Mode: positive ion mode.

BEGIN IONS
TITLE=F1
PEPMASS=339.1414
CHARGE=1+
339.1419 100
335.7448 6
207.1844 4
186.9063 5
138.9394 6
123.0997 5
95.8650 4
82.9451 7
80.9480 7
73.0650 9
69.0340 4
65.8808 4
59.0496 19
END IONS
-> By mass alone: 73.0650 C4H9O+, 69.0340 C4H5O+, 59.0496 C3H7O+. Elutes at 3.3 min.

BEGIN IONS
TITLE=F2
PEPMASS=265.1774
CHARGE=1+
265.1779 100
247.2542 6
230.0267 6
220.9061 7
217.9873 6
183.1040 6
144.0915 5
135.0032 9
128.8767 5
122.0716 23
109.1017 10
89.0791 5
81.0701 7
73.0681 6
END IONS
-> By mass alone: 122.0716 C6H8N3+, 109.1017 C8H13+, 81.0701 C6H9+. Elutes at 3.8 min.

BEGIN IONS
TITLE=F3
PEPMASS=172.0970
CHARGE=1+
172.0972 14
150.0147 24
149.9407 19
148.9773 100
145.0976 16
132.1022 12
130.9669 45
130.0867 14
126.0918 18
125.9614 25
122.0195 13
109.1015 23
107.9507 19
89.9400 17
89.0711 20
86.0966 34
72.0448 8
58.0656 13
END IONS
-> Likely formula C8H13NO3 ([M+H]+, ion C8H14NO3+). Some main peaks are unassigned, so the spectrum may be mixed. Elutes at 3.7 min.

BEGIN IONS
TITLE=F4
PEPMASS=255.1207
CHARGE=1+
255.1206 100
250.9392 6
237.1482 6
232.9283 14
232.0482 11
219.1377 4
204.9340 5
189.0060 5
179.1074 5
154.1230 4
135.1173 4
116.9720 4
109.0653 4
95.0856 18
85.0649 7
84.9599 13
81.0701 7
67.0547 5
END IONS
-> Ion formula probably C11H20NaO5+. This ion alone may not settle the call. Elutes at 3.1 min.

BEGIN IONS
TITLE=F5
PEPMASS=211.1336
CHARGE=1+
211.1334 64 C12H19O3+ (precursor)
183.1385 42 C11H19O2+ (CO lost)
165.1277 32 C11H17O+ (CH2O2 lost)
151.1120 27 C10H15O+ (C2H4O2 lost)
149.0602 27 C9H9O2+ (C3H10O lost)
147.9901 36
147.1172 25 C11H15+ (CH2O2 + H2O lost)
133.1017 27 C10H13+ (C2H6O3 lost)
119.0859 22 C9H11+ (C3H8O3 lost)
111.0807 23 C7H11O+ (C5H8O2 lost)
107.0857 64 C8H11+ (C4H8O3 lost)
106.9633 32
105.0701 41 C8H9+ (C4H10O3 lost)
95.0492 32 C6H7O+ (C6H12O2 lost)
93.0700 26 C7H9+ (C5H10O3 lost)
88.9527 100
81.0701 33 C6H9+ (C6H10O3 lost)
80.9481 36
END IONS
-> Composition C12H19O3+; not identified further. Confidence 1.00. Elutes at 2.9 min.

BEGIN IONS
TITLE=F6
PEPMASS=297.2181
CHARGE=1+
297.2174 4 C16H29N2O3+ (precursor)
280.2103 8
279.2067 29 C16H27N2O2+ (H2O lost)
250.9388 19
232.9282 25
196.1537 9
195.1499 100 C11H19N2O+ (C5H10O2 lost)
178.1230 8 C11H16NO+ (C5H13NO2 lost)
161.1328 2
145.1012 3
121.1015 3
109.1015 3
109.0649 3
105.0702 3
95.0855 7 C7H11+
84.9599 5
81.0702 4
57.0704 3
END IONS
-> Likely formula C16H28N2O3 ([M+H]+, ion C16H29N2O3+). Confidence 0.74. Elutes at 3.8 min.

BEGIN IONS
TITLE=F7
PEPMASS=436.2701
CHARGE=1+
436.2696 100 C24H38NO6+ (precursor)
308.2225 2 C18H30NO3+ (C6H8O3 lost)
290.2114 21 C18H28NO2+ (C6H10O4 lost)
273.0411 2
262.2175 2 C17H28NO+ (C7H10O5 lost)
259.0678 1
255.0985 1
253.8711 1
230.0110 1
204.9067 2
162.0997 2
130.0046 2
90.0989 2
62.9782 2
53.0454 1
END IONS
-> Ion formula probably C24H38NO6+. Confidence 0.80. Elutes at 3.5 min.

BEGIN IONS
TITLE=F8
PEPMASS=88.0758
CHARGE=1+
88.0758 100 C4H10NO+ (precursor)
72.0811 10
72.0446 2
71.0688 5
71.0495 11 C4H7O+ (NH3 lost)
71.0131 2
70.0655 93 C4H8N+ (H2O lost)
61.0289 7
60.0449 4 C2H6NO+ (C2H4 lost)
55.0548 3
53.0391 6 C4H5+ (H2O + NH3 lost)
END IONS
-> Likely formula C4H9NO ([M+H]+, ion C4H10NO+). Confidence 0.78. Elutes at 3.8 min.
Structure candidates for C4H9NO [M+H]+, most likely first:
- 2-(1-Aziridinyl)ethanol, OCCN1CC1 (0.23)
- butanal oxime, CCCC=NO (0.05)
- none of these (0.72)

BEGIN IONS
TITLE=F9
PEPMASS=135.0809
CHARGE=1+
135.0807 11 C9H11O+ (precursor)
119.0608 1
118.0655 4
109.0763 5
109.0650 1
108.0890 10
108.0445 1
107.0857 100 C8H11+ (CO lost)
107.0493 2
105.0701 10 C8H9+ (CH2O lost)
94.0652 2
94.0289 1
93.0700 5 C7H9+ (C2H2O lost)
91.0543 24 C7H7+ (C2H4O lost)
79.0544 4
73.0651 4
71.0294 4
67.0546 1
END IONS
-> Likely formula C9H10O ([M+H]+, ion C9H11O+). Likely class: Benzene and substituted derivatives. Confidence 0.87. Elutes at 4.0 min.
Structure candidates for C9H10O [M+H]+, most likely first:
- 3,4-Dimethylbenzaldehyde, Cc1ccc(C=O)cc1C (0.15)
- 2,4-Dimethylbenzaldehyde, Cc1ccc(C=O)c(C)c1 (0.07)
- 3,5-Dimethylbenzaldehyde, Cc1cc(C)cc(C=O)c1 (0.04)
- none of these (0.74)

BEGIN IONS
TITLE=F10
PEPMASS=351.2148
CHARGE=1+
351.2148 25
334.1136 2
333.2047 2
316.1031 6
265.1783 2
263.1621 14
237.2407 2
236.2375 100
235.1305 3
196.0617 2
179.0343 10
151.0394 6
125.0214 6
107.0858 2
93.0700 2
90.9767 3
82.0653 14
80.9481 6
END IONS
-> Likely formula C18H32O5 ([M+Na]+, ion C18H32NaO5+). Some main peaks are unassigned, so the spectrum may be mixed. Elutes at 4.3 min.

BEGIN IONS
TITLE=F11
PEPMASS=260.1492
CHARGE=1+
243.1418 9
214.1625 2
156.1749 8
114.0633 6
113.0599 100 C6H9O2+ (C6H13NO3 lost)
104.0778 1
101.0419 2
97.1013 2
95.0856 5 C7H11+ (C5H11NO5 lost)
90.9767 11
87.0263 2
83.0858 2
81.0700 5 C6H9+ (C6H13NO5 lost)
80.9480 2
69.0702 2
57.0340 2
55.0547 2
55.0184 19 C3H3O+
END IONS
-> Tentatively C=C(C)C(=O)OCCOCCOC(=O)C(=C)C (C12H18O5, [M+NH4]+). Confidence 0.50. Elutes at 4.0 min.
Structure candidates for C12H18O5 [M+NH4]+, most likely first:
- C=C(C)C(=O)OCCOCCOC(=O)C(=C)C (0.50)
- none of these (0.50)

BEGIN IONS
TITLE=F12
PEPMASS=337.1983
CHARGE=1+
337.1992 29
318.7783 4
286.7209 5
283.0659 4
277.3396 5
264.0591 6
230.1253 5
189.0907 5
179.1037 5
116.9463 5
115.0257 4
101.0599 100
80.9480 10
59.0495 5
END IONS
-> By mass alone: 101.0599 C5H9O2+. Elutes at 4.0 min.

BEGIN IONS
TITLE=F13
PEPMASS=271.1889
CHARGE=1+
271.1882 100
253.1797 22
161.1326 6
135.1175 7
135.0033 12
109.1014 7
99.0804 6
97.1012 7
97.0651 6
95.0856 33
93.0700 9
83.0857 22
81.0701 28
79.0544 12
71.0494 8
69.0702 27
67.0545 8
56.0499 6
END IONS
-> Losses from the precursor: H2O to 253.1797. By mass alone: 109.1014 C8H13+, 99.0804 C6H11O+, 97.1012 C7H13+, 97.0651 C6H9O+, 95.0856 C7H11+, 93.0700 C7H9+, 83.0857 C6H11+, 81.0701 C6H9+, 79.0544 C6H7+, 71.0494 C4H7O+, 69.0702 C5H9+, 67.0545 C5H7+, 56.0499 C3H6N+. Elutes at 4.0 min.

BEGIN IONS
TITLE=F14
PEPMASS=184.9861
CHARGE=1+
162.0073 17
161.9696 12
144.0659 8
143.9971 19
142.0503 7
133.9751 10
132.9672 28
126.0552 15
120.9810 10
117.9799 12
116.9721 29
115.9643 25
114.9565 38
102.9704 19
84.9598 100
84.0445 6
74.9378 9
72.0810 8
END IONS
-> Not annotated. Elutes at 3.7 min.

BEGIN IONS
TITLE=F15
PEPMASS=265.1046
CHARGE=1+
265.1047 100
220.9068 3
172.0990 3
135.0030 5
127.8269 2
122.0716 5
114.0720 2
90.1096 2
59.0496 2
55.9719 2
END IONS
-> Ion formula probably C12H18NaO5+. A better scan would help confirm this. Elutes at 4.0 min.

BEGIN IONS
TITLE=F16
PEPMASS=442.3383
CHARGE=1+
440.2649 2
376.9232 2
233.1748 2
206.8365 2
182.1662 2
175.1331 13 C9H19O3+
123.9067 2
117.0913 45 C6H13O2+
115.0757 3
101.0965 2
89.0598 3
83.9054 1
70.9704 1
60.0529 2
59.0496 100 C3H7O+
57.0340 8 C3H5O+
END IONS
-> [M+NH4]+ of C21H44O8, probably PPG (7), CC(O)COC(C)COC(C)COC(C)COC(C)COC(C)COC(C)CO. Likely class: Organooxygen compounds. Confidence 0.85. Elutes at 3.5 min.
Structure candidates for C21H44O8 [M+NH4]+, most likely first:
- PPG (7), CC(O)COC(C)COC(C)COC(C)COC(C)COC(C)COC(C)CO (0.85)
- CC(O)COCC(C)OCC(C)OCC(C)OCC(C)OCC(C)OCC(C)O (0.03)
- none of these (0.12)

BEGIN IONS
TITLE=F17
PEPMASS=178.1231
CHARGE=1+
178.1230 100 C11H16NO+ (precursor)
161.1322 3
161.0714 2
160.0755 4
155.9748 13
142.9673 3
140.9517 3
138.0557 3
119.0494 45 C8H7O+ (C3H9N lost)
116.0019 3
105.0702 4 C8H9+ (C3H7NO lost)
103.0583 3
97.9913 11
95.0497 2 C6H7O+ (C5H9N lost)
91.0543 12 C7H7+ (C4H9NO lost)
88.0216 27
58.0656 20 C3H8N+ (C8H8O lost)
56.9653 19
END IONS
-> Ion formula probably C11H16NO+. Confidence 0.71. Elutes at 3.5 min.
Structure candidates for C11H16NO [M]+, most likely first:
- trimethyl(phenacyl)azanium, C[N+](C)(C)CC(=O)c1ccccc1 (0.10)
- (2-formylphenyl)methyl-trimethylazanium, C[N+](C)(C)Cc1ccccc1C=O (0.07)
- (3-formylphenyl)methyl-trimethylazanium, C[N+](C)(C)Cc1cccc(C=O)c1 (0.06)
- (4-formylphenyl)methyl-trimethylazanium, C[N+](C)(C)Cc1ccc(C=O)cc1 (0.05)
- none of these (0.72)

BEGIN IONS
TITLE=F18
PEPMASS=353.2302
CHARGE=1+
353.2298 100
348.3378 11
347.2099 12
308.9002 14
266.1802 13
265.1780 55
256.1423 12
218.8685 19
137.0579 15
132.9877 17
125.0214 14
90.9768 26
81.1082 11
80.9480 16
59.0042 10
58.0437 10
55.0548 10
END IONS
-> Composition C18H34NaO5+; not identified further. A better scan would help confirm this. Elutes at 4.2 min.

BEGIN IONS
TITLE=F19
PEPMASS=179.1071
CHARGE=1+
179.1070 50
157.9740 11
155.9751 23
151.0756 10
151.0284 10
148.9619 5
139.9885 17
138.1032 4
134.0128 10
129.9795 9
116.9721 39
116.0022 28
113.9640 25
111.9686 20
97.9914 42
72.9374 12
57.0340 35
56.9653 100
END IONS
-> Ion formula probably C11H15O2+. Possibly formed in the source. Some main peaks are unassigned, so the spectrum may be mixed. Elutes at 4.4 min.

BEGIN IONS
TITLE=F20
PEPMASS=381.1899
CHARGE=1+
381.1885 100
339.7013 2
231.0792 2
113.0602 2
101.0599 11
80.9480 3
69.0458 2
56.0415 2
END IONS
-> By mass alone: 113.0602 C6H9O2+, 101.0599 C5H9O2+. Elutes at 3.5 min.

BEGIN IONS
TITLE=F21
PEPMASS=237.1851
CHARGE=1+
237.1853 31 C15H25O2+ (precursor)
190.9888 21
172.9778 100
155.1069 19 C9H15O2+ (C6H10 lost)
151.1119 64 C10H15O+ (C5H10O lost)
145.1016 18
133.1016 24 C10H13+ (C5H12O2 lost)
127.1121 45 C8H15O+ (C7H10O lost)
125.9646 13
123.1172 12 C9H15+ (C6H10O2 lost)
119.0858 14 C9H11+ (C6H14O2 lost)
109.1015 12 C8H13+ (C7H12O2 lost)
107.0858 15 C8H11+ (C7H14O2 lost)
105.0700 12 C8H9+ (C7H16O2 lost)
95.0856 14 C7H11+ (C8H14O2 lost)
93.0700 14 C7H9+ (C8H16O2 lost)
81.0700 23 C6H9+ (C9H16O2 lost)
71.0494 24 C4H7O+ (C11H18O lost)
END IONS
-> Composition C15H25O2+; not identified further. Confidence 1.00. Elutes at 4.3 min.

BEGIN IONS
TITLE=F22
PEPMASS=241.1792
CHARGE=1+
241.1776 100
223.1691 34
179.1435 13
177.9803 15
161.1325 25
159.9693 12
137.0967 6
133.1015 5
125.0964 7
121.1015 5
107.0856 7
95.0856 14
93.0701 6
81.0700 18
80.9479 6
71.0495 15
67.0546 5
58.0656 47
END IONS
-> Losses from the precursor: H2O to 223.1691. By mass alone: 137.0967 C9H13O+, 125.0964 C8H13O+, 121.1015 C9H13+, 107.0856 C8H11+, 95.0856 C7H11+, 93.0701 C7H9+, 81.0700 C6H9+, 71.0495 C4H7O+, 67.0546 C5H7+. Elutes at 3.2 min.

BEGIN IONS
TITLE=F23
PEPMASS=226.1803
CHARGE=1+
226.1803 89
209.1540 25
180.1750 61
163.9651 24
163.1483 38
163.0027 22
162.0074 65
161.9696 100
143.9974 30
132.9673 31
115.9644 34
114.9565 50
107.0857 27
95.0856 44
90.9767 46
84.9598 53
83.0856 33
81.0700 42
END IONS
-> Composition C13H24NO2+; not identified further. A better scan would help confirm this. Some main peaks are unassigned, so the spectrum may be mixed. Elutes at 3.7 min.

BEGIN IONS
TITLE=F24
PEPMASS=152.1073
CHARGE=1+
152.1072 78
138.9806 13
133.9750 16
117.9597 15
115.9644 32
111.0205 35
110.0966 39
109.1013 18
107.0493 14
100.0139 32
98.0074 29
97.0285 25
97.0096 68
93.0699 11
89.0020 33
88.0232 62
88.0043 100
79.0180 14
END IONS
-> Ion formula probably C9H14NO+. Some main peaks are unassigned, so the spectrum may be mixed. Elutes at 3.3 min.

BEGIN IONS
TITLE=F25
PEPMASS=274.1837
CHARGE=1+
257.1569 14 C14H25O2S+ (NH3 lost)
180.1465 6
179.1434 42 C12H19O+ (C2H9NOS lost)
162.1361 8
161.1325 59 C12H17+ (C2H11NO2S lost)
138.1363 10
137.1329 100 C10H17+ (C4H11NO2S lost)
135.1173 18 C10H15+ (C4H13NO2S lost)
133.1016 15 C10H13+ (C4H15NO2S lost)
121.1015 8 C9H13+ (C5H15NO2S lost)
119.0859 14 C9H11+ (C5H17NO2S lost)
109.0650 6 C7H9O+ (C7H19NOS lost)
105.0700 6 C8H9+ (C6H19NO2S lost)
95.0856 45 C7H11+ (C7H17NO2S lost)
83.0857 7 C6H11+ (C8H17NO2S lost)
81.0701 44 C6H9+ (C8H19NO2S lost)
69.0702 6 C5H9+
67.0546 12 C5H7+
END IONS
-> Ion formula probably C14H28NO2S+. Confidence 0.71. Elutes at 3.9 min.

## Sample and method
Species: Mus musculus
Mass spectrometer: Q Exactive
Study design: Plasma from mice raised for 10 weeks under normal oxygen, intermittent hypoxia or intermittent hypercapnia, as a model of obstructive sleep apnea.
Time: 10 weeks
Material: blood plasma
Project: 2018 Mouse intermittent hypoxia (IH) - Blood plasma
MassIVE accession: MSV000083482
